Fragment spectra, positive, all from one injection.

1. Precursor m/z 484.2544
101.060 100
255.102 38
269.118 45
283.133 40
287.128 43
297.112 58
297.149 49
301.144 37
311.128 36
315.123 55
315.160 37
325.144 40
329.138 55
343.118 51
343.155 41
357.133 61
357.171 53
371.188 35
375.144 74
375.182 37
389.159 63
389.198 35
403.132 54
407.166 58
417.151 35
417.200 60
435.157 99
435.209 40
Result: Composition C24H38NO9+; not identified further. A better scan would help confirm this. Much of the strong signal is not assigned to this ion. tR 8.6 min.

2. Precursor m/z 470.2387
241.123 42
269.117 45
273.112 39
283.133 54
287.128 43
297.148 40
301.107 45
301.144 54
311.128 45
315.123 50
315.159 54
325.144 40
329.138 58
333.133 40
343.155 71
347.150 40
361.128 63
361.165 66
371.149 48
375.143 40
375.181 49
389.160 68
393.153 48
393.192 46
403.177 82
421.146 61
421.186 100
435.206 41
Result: Composition C23H36NO9+; not identified further. tR 8.7 min.

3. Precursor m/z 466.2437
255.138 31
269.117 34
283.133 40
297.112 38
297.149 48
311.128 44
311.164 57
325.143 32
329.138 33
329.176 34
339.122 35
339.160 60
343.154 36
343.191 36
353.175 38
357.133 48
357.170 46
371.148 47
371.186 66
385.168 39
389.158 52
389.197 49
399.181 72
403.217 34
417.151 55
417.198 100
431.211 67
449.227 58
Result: Composition C24H36NO8+; not identified further. A better scan would help confirm this. tR 8.7 min.

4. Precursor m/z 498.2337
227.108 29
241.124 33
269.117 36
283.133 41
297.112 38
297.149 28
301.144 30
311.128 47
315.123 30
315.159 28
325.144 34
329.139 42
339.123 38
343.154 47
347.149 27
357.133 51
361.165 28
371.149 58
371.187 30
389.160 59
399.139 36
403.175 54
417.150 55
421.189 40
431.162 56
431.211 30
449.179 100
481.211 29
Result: Ion formula probably C24H36NO10+. tR 8.7 min.

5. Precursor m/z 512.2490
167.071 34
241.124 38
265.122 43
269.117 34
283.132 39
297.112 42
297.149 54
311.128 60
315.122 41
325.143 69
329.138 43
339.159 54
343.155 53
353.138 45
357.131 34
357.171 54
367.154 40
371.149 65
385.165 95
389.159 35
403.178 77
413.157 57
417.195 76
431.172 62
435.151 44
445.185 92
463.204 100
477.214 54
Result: C25H38NO10+; most likely C25H34O10 as [M+NH4]+. No structure assigned. tR 8.8 min.

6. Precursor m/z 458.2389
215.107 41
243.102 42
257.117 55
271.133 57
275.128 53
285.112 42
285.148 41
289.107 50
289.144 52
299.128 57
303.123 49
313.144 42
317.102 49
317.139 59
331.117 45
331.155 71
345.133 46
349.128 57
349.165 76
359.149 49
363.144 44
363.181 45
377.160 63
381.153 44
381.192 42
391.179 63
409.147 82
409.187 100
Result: Composition C22H36NO9+; not identified further. tR 8.8 min.

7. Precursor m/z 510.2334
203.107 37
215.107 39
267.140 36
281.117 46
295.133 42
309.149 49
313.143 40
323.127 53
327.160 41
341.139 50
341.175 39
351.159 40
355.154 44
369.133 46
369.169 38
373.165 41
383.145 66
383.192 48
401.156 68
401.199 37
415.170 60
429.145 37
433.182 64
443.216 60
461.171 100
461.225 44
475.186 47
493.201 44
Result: Composition C25H36NO10+; not identified further. tR 8.9 min.

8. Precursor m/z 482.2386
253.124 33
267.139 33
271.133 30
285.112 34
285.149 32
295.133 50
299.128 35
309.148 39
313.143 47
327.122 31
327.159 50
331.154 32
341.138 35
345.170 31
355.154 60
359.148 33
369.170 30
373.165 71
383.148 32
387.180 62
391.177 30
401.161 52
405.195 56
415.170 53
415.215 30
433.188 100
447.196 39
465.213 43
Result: C24H36NO9+; most likely C24H32O9 as [M+NH4]+. No structure assigned. tR 9.0 min.

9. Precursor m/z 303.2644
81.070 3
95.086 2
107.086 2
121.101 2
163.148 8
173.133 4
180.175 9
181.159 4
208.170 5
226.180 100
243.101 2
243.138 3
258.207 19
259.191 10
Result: Ion formula probably C16H35N2O3+. tR 9.0 min.
Annotated peaks: 258.207 C14H28NO3+ (loss of C2H7N); 226.180 C13H24NO2+ (loss of C3H11NO); 208.170 C13H22NO+ (loss of C3H13NO2); 163.148 C12H19+

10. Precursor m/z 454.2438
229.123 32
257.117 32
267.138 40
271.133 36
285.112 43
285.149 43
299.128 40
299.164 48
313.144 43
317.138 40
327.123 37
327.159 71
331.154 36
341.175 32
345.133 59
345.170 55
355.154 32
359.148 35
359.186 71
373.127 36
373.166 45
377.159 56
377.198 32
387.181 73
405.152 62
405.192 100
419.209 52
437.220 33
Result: C23H36NO8+; most likely C23H32O8 as [M+NH4]+. No structure assigned. A better scan would help confirm this. tR 9.0 min.
Annotated peaks: 405.192 C22H29O7+ (loss of CH7NO); 387.181 C22H27O6+ (loss of CH9NO2); 377.198 C21H29O6+ (loss of C2H7NO2); 377.159 C20H25O7+ (loss of C3H11NO); 373.166 C21H25O6+ (loss of C2H11NO2); 359.186 C21H27O5+ (loss of C2H9NO3); 359.148 C20H23O6+ (loss of C3H13NO2); 355.154 C21H23O5+ (loss of C2H13NO3); 345.170 C20H25O5+; 341.175 C21H25O4+; 327.159 C20H23O4+; 229.123 C15H17O2+

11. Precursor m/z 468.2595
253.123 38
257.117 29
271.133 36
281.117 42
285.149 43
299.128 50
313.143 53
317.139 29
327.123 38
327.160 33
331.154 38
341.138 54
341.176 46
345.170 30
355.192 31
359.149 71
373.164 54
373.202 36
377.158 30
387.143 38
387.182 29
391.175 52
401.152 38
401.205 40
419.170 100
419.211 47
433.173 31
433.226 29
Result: Composition C24H38NO8+; not identified further. Much of the strong signal is not assigned to this ion. tR 9.0 min.

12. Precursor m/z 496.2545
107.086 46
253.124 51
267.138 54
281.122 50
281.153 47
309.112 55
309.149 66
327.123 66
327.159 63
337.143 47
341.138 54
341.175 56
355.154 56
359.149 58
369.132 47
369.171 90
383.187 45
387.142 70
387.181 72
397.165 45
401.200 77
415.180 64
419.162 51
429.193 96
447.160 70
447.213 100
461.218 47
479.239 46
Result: C25H38NO9+; most likely C25H34O9 as [M+NH4]+. No structure assigned. Much of the strong signal is not assigned to this ion. tR 9.0 min.

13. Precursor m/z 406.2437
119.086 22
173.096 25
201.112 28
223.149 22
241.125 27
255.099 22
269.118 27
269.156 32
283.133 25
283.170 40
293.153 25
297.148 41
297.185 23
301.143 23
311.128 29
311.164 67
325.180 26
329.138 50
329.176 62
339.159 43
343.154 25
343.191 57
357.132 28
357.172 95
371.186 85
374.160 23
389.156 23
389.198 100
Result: By mass alone: 119.086 C9H11+. tR 9.1 min.

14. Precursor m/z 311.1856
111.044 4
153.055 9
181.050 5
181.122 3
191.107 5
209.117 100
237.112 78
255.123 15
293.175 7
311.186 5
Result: C17H27O5+; most likely C17H26O5 as [M+H]+. No structure assigned. tR 9.1 min.
Annotated peaks: 311.186 precursor; 293.175 C17H25O4+ (loss of H2O); 255.123 C13H19O5+ (loss of C4H8); 237.112 C13H17O4+ (loss of C4H10O); 209.117 C12H17O3+; 191.107 C12H15O2+; 181.050 C9H9O4+; 153.055 C8H9O3+; 111.044 C6H7O2+

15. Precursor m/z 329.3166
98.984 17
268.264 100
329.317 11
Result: [M+H]+ of C19H40N2O2; a weak lead is N,N-dimethyl-3-(tetradecanoylamino)propan-1-amine oxide, CCCCCCCCCCCCCC(=O)NCCC[N+](C)(C)[O-] or something close to it. Likely class: Fatty Acyls. tR 9.3 min.
Annotated peaks: 329.317 precursor; 268.264 C17H34NO+ (loss of C2H7NO)
Structure candidates for C19H40N2O2 [M+H]+, most likely first: N,N-dimethyl-3-(tetradecanoylamino)propan-1-amine oxide, CCCCCCCCCCCCCC(=O)NCCC[N+](C)(C)[O-]: 0.57; other: 0.43

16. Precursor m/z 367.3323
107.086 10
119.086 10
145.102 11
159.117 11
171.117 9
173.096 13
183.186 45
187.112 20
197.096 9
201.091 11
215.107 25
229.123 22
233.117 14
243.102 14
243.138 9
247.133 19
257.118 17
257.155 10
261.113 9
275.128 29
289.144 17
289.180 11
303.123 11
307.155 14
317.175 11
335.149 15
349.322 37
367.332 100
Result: Composition C22H43N2O2+; not identified further. A better scan would help confirm this. tR 9.3 min.

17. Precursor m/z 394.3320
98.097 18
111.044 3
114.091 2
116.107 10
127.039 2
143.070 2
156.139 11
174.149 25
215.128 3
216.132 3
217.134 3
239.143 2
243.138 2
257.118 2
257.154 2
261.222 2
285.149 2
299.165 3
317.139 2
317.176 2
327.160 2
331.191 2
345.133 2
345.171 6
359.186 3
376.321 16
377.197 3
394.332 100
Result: Ion formula probably C24H44NO3+. tR 9.4 min.
Annotated peaks: 394.332 precursor; 376.321 C24H42NO2+ (loss of H2O); 261.222 C18H29O+; 174.149 C9H20NO2+; 156.139 C9H18NO+; 143.070 C7H11O3+; 127.039 C6H7O3+; 116.107 C6H14NO+; 114.091 C6H12NO+; 111.044 C6H7O2+; 98.097 C6H12N+

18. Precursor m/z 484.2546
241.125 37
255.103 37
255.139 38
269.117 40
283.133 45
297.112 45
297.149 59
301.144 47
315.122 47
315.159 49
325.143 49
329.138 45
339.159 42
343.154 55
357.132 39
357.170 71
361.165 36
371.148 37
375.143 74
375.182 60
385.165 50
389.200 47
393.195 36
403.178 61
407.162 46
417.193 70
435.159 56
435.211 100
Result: Composition C24H38NO9+; not identified further. Much of the strong signal is not assigned to this ion. tR 9.4 min.

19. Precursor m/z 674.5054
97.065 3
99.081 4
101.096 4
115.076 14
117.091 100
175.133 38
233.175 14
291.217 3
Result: Likely PPG (11), CC(O)COC(C)COC(C)COC(C)COC(C)COC(C)COC(C)COC(C)COC(C)COC(C)COC(C)CO (C33H68O12, [M+NH4]+). Likely class: Organooxygen compounds. tR 9.4 min.
Annotated peaks: 233.175 C12H25O4+; 175.133 C9H19O3+; 117.091 C6H13O2+; 115.076 C6H11O2+; 99.081 C6H11O+
Structure candidates for C33H68O12 [M+NH4]+, most likely first: PPG (11), CC(O)COC(C)COC(C)COC(C)COC(C)COC(C)COC(C)COC(C)COC(C)COC(C)COC(C)CO: 0.71; other: 0.29

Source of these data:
Source given for the study: Ocean Environmental Samples
MS platform: Q Exactive
Study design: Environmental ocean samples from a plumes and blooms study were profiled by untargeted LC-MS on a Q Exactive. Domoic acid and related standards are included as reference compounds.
Method: Q Exactive LC-MS
Data set: 220420 PlumesBlooms EnvMetabOrbi
